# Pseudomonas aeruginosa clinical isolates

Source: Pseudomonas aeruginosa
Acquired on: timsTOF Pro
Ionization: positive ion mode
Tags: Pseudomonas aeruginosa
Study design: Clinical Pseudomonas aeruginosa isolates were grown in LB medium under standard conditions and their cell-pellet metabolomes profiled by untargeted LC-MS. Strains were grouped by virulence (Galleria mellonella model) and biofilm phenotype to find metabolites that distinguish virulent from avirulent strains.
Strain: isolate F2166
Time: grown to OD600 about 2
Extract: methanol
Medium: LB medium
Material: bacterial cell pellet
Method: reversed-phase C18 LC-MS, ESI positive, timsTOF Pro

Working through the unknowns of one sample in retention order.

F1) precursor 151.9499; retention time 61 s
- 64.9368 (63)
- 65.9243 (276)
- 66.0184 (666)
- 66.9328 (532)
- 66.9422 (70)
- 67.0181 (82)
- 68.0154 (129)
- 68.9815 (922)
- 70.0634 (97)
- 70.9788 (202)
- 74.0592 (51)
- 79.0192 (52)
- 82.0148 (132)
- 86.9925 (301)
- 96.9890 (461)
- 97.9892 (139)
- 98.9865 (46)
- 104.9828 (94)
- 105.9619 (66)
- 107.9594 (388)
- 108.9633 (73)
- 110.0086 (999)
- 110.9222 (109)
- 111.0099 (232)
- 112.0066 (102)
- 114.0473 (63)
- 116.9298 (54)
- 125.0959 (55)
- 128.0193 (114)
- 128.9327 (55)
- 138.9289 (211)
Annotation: Precursor loses CO2 to 107.9594. No confident formula. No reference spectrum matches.

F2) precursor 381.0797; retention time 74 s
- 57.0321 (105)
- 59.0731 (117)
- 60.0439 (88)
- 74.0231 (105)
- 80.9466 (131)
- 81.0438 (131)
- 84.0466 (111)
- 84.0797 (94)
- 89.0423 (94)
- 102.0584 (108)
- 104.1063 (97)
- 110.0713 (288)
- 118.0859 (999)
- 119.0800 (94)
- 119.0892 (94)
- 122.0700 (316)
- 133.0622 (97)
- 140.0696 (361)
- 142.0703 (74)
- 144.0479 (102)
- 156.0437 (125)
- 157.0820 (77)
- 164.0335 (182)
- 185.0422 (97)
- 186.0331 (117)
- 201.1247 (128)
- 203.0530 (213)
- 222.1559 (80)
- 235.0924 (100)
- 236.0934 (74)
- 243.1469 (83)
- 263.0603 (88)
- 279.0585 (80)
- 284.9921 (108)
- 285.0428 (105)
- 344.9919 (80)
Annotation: Small ions: 118.0859 C5H12NO2+, 110.0713 C5H8N3+, 104.1063 C5H14NO+, 74.0231 C2H4NO2+, 60.0439 C2H6NO+. Often a marker: 110.0713 (histidine immonium); isomers are possible. No confident formula. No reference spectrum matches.

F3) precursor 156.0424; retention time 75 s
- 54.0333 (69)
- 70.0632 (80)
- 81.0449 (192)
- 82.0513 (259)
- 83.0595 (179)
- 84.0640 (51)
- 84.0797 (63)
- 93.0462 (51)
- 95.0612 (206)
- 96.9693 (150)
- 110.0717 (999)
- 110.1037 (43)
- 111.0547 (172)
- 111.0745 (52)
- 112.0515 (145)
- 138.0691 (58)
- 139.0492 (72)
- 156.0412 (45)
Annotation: Precursor loses C3H9N to 96.9693. Small ions: 81.0449 C4H5N2+, 54.0333 C3H4N+. No confident formula. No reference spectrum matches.
